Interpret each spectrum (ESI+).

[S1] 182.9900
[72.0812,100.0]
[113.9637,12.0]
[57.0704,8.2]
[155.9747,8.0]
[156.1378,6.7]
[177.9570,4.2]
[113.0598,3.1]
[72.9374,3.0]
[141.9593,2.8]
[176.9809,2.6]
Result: Likely inorganic or metal-containing ion. This scan alone may not settle the call. Retention 200 s.

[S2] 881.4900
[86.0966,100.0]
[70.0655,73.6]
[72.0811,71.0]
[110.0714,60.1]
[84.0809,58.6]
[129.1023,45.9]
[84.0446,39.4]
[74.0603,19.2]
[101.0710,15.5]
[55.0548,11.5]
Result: Fragments with one fitting formula: 129.1023 C6H13N2O+, 110.0714 C5H8N3+, 101.0710 C4H9N2O+, 86.0966 C5H12N+, 84.0809 C5H10N+, 84.0446 C4H6NO+, 74.0603 C3H8NO+, 72.0811 C4H10N+, 70.0655 C4H8N+, 55.0548 C4H7+. Formula: undetermined. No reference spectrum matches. Retention 204 s.

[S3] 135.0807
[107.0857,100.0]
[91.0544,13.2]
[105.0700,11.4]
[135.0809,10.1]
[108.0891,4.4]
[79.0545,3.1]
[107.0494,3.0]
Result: Likely formula C9H10O ([M+H]+, ion C9H11O+). Class: Benzene and substituted derivatives. Retention 212 s.
Peak assignments: 91.0544 C7H7+ (C2H4O lost); 105.0700 C8H9+ (CH2O lost); 107.0857 C8H11+ (CO lost); 135.0809 precursor
Structure candidates for C9H10O [M+H]+, most likely first: 3,4-Dimethylbenzaldehyde, Cc1ccc(C=O)cc1C: 15%; 2,4-Dimethylbenzaldehyde, Cc1ccc(C=O)c(C)c1: 7%; 3,5-Dimethylbenzaldehyde, Cc1cc(C)cc(C=O)c1: 4%; other: 74%

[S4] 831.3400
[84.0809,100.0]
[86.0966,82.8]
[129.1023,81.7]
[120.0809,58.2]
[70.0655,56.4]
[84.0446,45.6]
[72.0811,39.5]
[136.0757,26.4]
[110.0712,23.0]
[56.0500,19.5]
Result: Fragments with one fitting formula: 136.0757 C8H10NO+, 129.1023 C6H13N2O+, 120.0809 C8H10N+, 110.0712 C5H8N3+, 86.0966 C5H12N+, 84.0809 C5H10N+, 84.0446 C4H6NO+, 72.0811 C4H10N+, 70.0655 C4H8N+, 56.0500 C3H6N+. Formula: undetermined. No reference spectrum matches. Retention 223 s.

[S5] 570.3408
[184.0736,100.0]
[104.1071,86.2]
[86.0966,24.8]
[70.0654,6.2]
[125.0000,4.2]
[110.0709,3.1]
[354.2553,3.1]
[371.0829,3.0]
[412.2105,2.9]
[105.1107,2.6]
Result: Tentatively the lipid LPC 18:1;O3 (C26H52NO10P, [M+H]+). Retention 225 s.
Peak assignments: 70.0654 C4H8N+; 86.0966 C5H12N+; 104.1071 C5H14NO+; 125.0000 C2H6O4P+; 184.0736 C5H15NO4P+

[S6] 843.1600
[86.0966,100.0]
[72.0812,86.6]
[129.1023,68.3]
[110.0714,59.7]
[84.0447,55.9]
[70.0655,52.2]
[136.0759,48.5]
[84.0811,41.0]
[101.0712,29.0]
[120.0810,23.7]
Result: Fragments with one fitting formula: 136.0759 C8H10NO+, 129.1023 C6H13N2O+, 120.0810 C8H10N+, 110.0714 C5H8N3+, 101.0712 C4H9N2O+, 86.0966 C5H12N+, 84.0811 C5H10N+, 84.0447 C4H6NO+, 72.0812 C4H10N+, 70.0655 C4H8N+. Formula: undetermined. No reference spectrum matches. Retention 231 s.

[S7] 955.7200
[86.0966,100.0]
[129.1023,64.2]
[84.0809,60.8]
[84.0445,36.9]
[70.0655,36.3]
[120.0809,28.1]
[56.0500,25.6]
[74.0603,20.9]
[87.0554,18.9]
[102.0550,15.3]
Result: Fragments with one fitting formula: 129.1023 C6H13N2O+, 120.0809 C8H10N+, 102.0550 C4H8NO2+, 87.0554 C3H7N2O+, 86.0966 C5H12N+, 84.0809 C5H10N+, 84.0445 C4H6NO+, 74.0603 C3H8NO+, 70.0655 C4H8N+, 56.0500 C3H6N+. Formula: undetermined. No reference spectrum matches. Retention 237 s.

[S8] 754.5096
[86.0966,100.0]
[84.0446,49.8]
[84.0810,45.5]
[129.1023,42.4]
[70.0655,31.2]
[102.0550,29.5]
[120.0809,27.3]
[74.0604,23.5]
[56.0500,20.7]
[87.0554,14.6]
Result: Fragments with one fitting formula: 129.1023 C6H13N2O+, 120.0809 C8H10N+, 102.0550 C4H8NO2+, 87.0554 C3H7N2O+, 86.0966 C5H12N+, 84.0810 C5H10N+, 84.0446 C4H6NO+, 74.0604 C3H8NO+, 70.0655 C4H8N+, 56.0500 C3H6N+. Formula: undetermined. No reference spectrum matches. Retention 237 s.

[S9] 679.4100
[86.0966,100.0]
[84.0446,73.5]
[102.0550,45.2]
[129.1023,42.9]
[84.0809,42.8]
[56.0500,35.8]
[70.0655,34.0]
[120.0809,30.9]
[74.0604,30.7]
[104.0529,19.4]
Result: Fragments with one fitting formula: 129.1023 C6H13N2O+, 120.0809 C8H10N+, 102.0550 C4H8NO2+, 86.0966 C5H12N+, 84.0809 C5H10N+, 84.0446 C4H6NO+, 74.0604 C3H8NO+, 70.0655 C4H8N+, 56.0500 C3H6N+. Formula: undetermined. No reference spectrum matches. Retention 238 s.

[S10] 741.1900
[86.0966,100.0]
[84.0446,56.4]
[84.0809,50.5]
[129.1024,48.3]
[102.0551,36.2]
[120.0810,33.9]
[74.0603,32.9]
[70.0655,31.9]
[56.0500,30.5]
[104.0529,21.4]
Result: Fragments with one fitting formula: 129.1024 C6H13N2O+, 120.0810 C8H10N+, 102.0551 C4H8NO2+, 86.0966 C5H12N+, 84.0809 C5H10N+, 84.0446 C4H6NO+, 74.0603 C3H8NO+, 70.0655 C4H8N+, 56.0500 C3H6N+. Formula: undetermined. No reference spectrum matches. Retention 241 s.

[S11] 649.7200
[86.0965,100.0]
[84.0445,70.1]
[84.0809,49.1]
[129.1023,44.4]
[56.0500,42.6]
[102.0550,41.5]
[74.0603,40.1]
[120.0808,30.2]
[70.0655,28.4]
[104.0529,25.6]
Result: Fragments with one fitting formula: 129.1023 C6H13N2O+, 120.0808 C8H10N+, 102.0550 C4H8NO2+, 86.0965 C5H12N+, 84.0809 C5H10N+, 84.0445 C4H6NO+, 74.0603 C3H8NO+, 70.0655 C4H8N+, 56.0500 C3H6N+. Formula: undetermined. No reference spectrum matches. Retention 242 s.

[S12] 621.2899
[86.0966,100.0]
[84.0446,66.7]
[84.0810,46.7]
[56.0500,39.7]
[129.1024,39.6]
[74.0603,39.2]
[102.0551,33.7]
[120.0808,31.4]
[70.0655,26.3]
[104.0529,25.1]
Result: Fragments with one fitting formula: 129.1024 C6H13N2O+, 120.0808 C8H10N+, 102.0551 C4H8NO2+, 86.0966 C5H12N+, 84.0810 C5H10N+, 84.0446 C4H6NO+, 74.0603 C3H8NO+, 70.0655 C4H8N+, 56.0500 C3H6N+. Formula: undetermined. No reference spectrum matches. Retention 242 s.

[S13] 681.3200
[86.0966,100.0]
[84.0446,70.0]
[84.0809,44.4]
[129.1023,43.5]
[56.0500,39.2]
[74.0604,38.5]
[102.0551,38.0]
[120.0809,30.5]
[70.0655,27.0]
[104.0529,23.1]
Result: Fragments with one fitting formula: 129.1023 C6H13N2O+, 120.0809 C8H10N+, 102.0551 C4H8NO2+, 86.0966 C5H12N+, 84.0809 C5H10N+, 84.0446 C4H6NO+, 74.0604 C3H8NO+, 70.0655 C4H8N+, 56.0500 C3H6N+. Candidate ion formulas, none certain: C37H49N2O8S+ (98% of fragment height). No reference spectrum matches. Retention 245 s.

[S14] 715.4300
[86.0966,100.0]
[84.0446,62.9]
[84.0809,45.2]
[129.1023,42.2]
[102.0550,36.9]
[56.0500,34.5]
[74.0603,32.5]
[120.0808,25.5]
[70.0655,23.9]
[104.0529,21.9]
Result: Fragments with one fitting formula: 129.1023 C6H13N2O+, 120.0808 C8H10N+, 102.0550 C4H8NO2+, 86.0966 C5H12N+, 84.0809 C5H10N+, 84.0446 C4H6NO+, 74.0603 C3H8NO+, 70.0655 C4H8N+, 56.0500 C3H6N+. Formula: undetermined. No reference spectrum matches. Retention 245 s.

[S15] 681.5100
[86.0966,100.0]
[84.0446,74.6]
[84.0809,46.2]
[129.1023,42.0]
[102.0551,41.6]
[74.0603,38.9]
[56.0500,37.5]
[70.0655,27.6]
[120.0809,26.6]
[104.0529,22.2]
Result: Fragments with one fitting formula: 129.1023 C6H13N2O+, 120.0809 C8H10N+, 102.0551 C4H8NO2+, 86.0966 C5H12N+, 84.0809 C5H10N+, 84.0446 C4H6NO+, 74.0603 C3H8NO+, 70.0655 C4H8N+, 56.0500 C3H6N+. Formula: undetermined. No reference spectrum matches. Retention 247 s.

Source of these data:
Source: Mus musculus
Mass spectrometer: Q Exactive
Preparation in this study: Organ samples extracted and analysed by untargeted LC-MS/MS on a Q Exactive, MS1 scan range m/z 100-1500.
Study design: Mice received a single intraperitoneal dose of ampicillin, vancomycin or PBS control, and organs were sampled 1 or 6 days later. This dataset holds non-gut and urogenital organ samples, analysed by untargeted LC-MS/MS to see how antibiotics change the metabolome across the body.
Sample metadata: material: liver; sex: female
Project: ABX 3D Mouse Plates 22-28
Keywords: 3DMouse
